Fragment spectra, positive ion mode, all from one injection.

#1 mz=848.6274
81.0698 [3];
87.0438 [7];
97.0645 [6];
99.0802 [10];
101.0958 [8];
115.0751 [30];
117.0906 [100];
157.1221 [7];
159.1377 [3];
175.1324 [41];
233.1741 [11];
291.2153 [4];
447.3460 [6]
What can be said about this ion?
[M+NH4]+ of C42H86O15, probably CC(O)COC(C)COC(C)COC(C)COC(C)COC(C)COC(C)COC(C)COC(C)COC(C)COC(C)COC(C)COC(C)COC(C)CO. Class: Organooxygen compounds. Confidence 0.78. RT = 5.3 min.
Structure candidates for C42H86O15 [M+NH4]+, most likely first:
- CC(O)COC(C)COC(C)COC(C)COC(C)COC(C)COC(C)COC(C)COC(C)COC(C)COC(C)COC(C)COC(C)COC(C)CO 0.78
- other 0.22
Peaks:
- 87.0438 = C4H7O2+
- 97.0645 = C6H9O+
- 99.0802 = C6H11O+
- 101.0958 = C6H13O+
- 115.0751 = C6H11O2+
- 117.0906 = C6H13O2+
- 157.1221 = C9H17O2+
- 175.1324 = C9H19O3+
- 233.1741 = C12H25O4+
- 447.3460 = C28H47O4+

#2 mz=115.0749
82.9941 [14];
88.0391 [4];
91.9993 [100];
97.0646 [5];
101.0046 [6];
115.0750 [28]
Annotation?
Likely formula C6H10O2 ([M+H]+, ion C6H11O2+). Much of the strong signal is not assigned to this ion. RT = 5.0 min

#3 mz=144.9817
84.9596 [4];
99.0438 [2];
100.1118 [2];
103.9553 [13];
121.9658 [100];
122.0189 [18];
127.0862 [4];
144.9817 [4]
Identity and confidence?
Likely inorganic or metal-containing ion. Confidence 0.80. RT = 1.4 min

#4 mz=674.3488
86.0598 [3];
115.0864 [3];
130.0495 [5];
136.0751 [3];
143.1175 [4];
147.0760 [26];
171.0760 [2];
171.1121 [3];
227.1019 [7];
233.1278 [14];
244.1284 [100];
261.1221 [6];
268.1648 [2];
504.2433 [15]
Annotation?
[M+H]+ of C32H47N7O9; a weak lead is CC(N)C(=O)NC(C(=O)N1CCCC1C(=O)NC(Cc1ccc(O)cc1)C(=O)N1CCCC1C(=O)NC(CCC(N)=O)C(=O)O)C(C)C or something close to it. Confidence 0.52. RT = 1.8 min.
Structure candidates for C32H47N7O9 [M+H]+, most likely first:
- CC(N)C(=O)NC(C(=O)N1CCCC1C(=O)NC(Cc1ccc(O)cc1)C(=O)N1CCCC1C(=O)NC(CCC(N)=O)C(=O)O)C(C)C 0.52
- other 0.48
Peaks:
- 130.0495 = C5H8NO3+
- 143.1175 = C7H15N2O+
- 147.0760 = C5H11N2O3+
- 227.1019 = C10H15N2O4+
- 233.1278 = C13H17N2O2+
- 244.1284 = C10H18N3O4+
- 261.1221 = C14H17N2O3+
- 504.2433 = C24H34N5O7+

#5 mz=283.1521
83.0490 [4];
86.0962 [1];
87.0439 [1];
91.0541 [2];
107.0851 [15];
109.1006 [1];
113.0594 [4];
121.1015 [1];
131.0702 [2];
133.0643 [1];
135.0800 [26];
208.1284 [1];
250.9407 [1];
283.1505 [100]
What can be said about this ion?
Candidate ion formulas, none certain: C15H23O5+ (85% of fragment height). Under C15H23O5+: peaks explained: 135.0800 C9H11O+, 133.0643 C9H9O+, 131.0702 C6H11O3+, 121.1015 C9H13+, 113.0594 C6H9O2+, 109.1006 C8H13+, 107.0851 C8H11+, 91.0541 C7H7+, 87.0439 C4H7O2+, 83.0490 C5H7O+. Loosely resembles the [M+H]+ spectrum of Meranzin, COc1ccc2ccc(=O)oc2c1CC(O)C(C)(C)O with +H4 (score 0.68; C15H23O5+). RT = 3.0 min

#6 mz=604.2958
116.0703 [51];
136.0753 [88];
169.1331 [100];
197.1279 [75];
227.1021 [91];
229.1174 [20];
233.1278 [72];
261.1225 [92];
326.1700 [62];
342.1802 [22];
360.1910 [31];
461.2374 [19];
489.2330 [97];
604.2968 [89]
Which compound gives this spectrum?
Likely beta-casochemotide-1, CC(C)C(NC(=O)C1CCCN1C(=O)C(N)Cc1ccc(O)cc1)C(=O)NC(CCC(=O)O)C(=O)N1CCCC1C(=O)O or a close isomer (C29H41N5O9, [M+H]+). Class: Polypeptides. Confidence 0.79. RT = 1.9 min.
Structure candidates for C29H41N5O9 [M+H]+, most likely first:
- beta-casochemotide-1, CC(C)C(NC(=O)C1CCCN1C(=O)C(N)Cc1ccc(O)cc1)C(=O)NC(CCC(=O)O)C(=O)N1CCCC1C(=O)O 0.79
- other 0.21
Peaks:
- 116.0703 = C5H10NO2+
- 136.0753 = C8H10NO+
- 169.1331 = C9H17N2O+
- 197.1279 = C10H17N2O2+
- 227.1021 = C10H15N2O4+
- 229.1174 = C10H17N2O4+
- 233.1278 = C13H17N2O2+
- 261.1225 = C14H17N2O3+
- 326.1700 = C15H24N3O5+
- 342.1802 = C19H24N3O3+
- 360.1910 = C19H26N3O4+
- 461.2374 = C23H33N4O6+
- 489.2330 = C24H33N4O7+
- 604.2968 = C29H42N5O9+ precursor

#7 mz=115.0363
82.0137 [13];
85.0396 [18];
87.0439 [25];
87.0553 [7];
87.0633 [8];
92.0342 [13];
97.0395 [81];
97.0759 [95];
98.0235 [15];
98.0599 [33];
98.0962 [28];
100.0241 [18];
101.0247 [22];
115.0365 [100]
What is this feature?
Tentative composition C3H8NaO3+. RT = 0.3 min

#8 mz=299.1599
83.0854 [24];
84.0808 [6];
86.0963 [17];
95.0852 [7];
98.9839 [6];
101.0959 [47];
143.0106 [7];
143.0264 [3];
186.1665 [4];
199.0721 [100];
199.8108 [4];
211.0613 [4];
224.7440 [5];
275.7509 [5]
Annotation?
Low-mass fragments fit 101.0959 C6H13O+, 95.0852 C7H11+, 86.0963 C5H12N+, 84.0808 C5H10N+, 83.0854 C6H11+. Commonly read as 86.0963 (leucine or isoleucine immonium), though other structures fit. RT = 3.0 min

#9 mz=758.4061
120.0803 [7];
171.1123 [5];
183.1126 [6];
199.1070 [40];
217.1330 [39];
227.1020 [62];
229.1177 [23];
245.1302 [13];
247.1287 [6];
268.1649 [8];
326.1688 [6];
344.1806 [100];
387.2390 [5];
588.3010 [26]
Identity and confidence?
Likely formula C37H55N7O10 ([M+H]+, ion C37H56N7O10+). Confidence 0.82. RT = 2.6 min.
Structure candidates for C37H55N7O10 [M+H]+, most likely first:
- CC(NC(=O)C(N)C(C)C)C(=O)N1CCCC1C(=O)NC(Cc1ccccc1)C(=O)N1CCCC1C(=O)NC(CCC(=O)O)C(=O)NC(C(=O)O)C(C)C (in silico) 0.15
- other 0.85
Peaks:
- 120.0803 = C8H10N+
- 171.1123 = C8H15N2O2+
- 183.1126 = C9H15N2O2+
- 199.1070 = C9H15N2O3+
- 217.1330 = C13H17N2O+
- 227.1020 = C10H15N2O4+
- 229.1177 = C10H17N2O4+
- 268.1649 = C13H22N3O3+
- 387.2390 = C21H31N4O3+
- 588.3010 = C29H42N5O8+

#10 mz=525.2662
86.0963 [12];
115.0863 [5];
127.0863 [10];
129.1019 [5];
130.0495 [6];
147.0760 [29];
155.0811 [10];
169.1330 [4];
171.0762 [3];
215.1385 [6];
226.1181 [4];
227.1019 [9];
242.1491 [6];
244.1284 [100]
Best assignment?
Tentative composition C23H37N6O8+. Confidence 0.77. RT = 1.9 min.
Peaks:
- 86.0963 = C5H12N+
- 115.0863 = C5H11N2O+
- 127.0863 = C6H11N2O+
- 129.1019 = C6H13N2O+
- 130.0495 = C5H8NO3+
- 147.0760 = C5H11N2O3+
- 155.0811 = C7H11N2O2+
- 169.1330 = C9H17N2O+
- 215.1385 = C10H19N2O3+
- 226.1181 = C10H16N3O3+
- 227.1019 = C10H15N2O4+
- 242.1491 = C11H20N3O3+
- 244.1284 = C10H18N3O4+

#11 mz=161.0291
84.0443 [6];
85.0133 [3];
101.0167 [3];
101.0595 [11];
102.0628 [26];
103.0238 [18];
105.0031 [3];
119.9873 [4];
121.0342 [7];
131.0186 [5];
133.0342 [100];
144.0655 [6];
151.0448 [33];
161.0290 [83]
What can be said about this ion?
Reads as magnesium adduct ion (MgC4H9O5+). A better scan would help confirm this. Confidence 0.92. RT = 0.4 min

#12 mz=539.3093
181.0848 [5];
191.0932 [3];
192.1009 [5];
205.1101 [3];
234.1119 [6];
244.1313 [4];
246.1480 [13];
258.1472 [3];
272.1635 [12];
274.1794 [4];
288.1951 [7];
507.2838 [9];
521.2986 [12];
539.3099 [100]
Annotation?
Likely formula C31H42N2O6 ([M+H]+, ion C31H43N2O6+). Confidence 0.85. RT = 3.1 min.
Structure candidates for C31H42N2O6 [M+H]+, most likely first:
- CCC1C[N+]2([O-])CCc3cc(OC)c(OC)cc3C2CC1CC1c2cc(OC)c(OC)cc2CCN1C(C)=O (in silico) 0.12
- other 0.88
Peaks:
- 181.0848 = C10H13O3+
- 191.0932 = C11H13NO2+•
- 192.1009 = C11H14NO2+
- 205.1101 = C12H15NO2+•
- 234.1119 = C13H16NO3+
- 244.1313 = C15H18NO2+
- 246.1480 = C15H20NO2+
- 258.1472 = C16H20NO2+
- 272.1635 = C17H22NO2+
- 274.1794 = C17H24NO2+
- 288.1951 = C18H26NO2+
- 507.2838 = C30H39N2O5+
- 521.2986 = C31H41N2O5+
- 539.3099 = C31H43N2O6+ precursor

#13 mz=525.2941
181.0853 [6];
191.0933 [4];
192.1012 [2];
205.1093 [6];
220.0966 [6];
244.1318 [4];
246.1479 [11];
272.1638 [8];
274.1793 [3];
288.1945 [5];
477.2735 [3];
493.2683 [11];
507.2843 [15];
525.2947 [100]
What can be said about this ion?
Likely formula C30H40N2O6 ([M+H]+, ion C30H41N2O6+). Confidence 0.80. RT = 3.1 min.
Peaks:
- 181.0853 = C10H13O3+
- 191.0933 = C11H13NO2+•
- 192.1012 = C11H14NO2+
- 205.1093 = C12H15NO2+•
- 220.0966 = C12H14NO3+
- 244.1318 = C15H18NO2+
- 246.1479 = C15H20NO2+
- 272.1638 = C17H22NO2+
- 274.1793 = C17H24NO2+
- 288.1945 = C18H26NO2+
- 477.2735 = C29H37N2O4+
- 493.2683 = C29H37N2O5+
- 507.2843 = C30H39N2O5+
- 525.2947 = C30H41N2O6+ precursor

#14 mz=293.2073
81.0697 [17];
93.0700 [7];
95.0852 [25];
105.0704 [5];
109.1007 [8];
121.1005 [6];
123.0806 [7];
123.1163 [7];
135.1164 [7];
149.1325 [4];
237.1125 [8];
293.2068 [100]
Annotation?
Likely formula C16H30O3 ([M+Na]+, ion C16H30NaO3+). Another ion of the same compound would help confirm this. Confidence 0.82. RT = 5.4 min.
Peaks:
- 81.0697 = C6H9+
- 93.0700 = C7H9+
- 95.0852 = C7H11+
- 105.0704 = C8H9+
- 109.1007 = C8H13+
- 121.1005 = C9H13+
- 123.0806 = C8H11O+
- 123.1163 = C9H15+
- 135.1164 = C10H15+
- 149.1325 = C11H17+
- 293.2068 = C16H30NaO3+ precursor

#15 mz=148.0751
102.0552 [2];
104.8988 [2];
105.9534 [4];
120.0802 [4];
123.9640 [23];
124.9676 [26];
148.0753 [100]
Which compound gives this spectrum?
Ion formula C9H10NO+; adduct and structure open. RT = 5.0 min

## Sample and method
Source: Homo sapiens
Instrument: Q Exactive
Method: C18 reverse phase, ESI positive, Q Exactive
Material: tooth powder
Extract: methanol-water (1:1)
Clinical group: no disease reported
Study: phase2 1000 teeth
Accession: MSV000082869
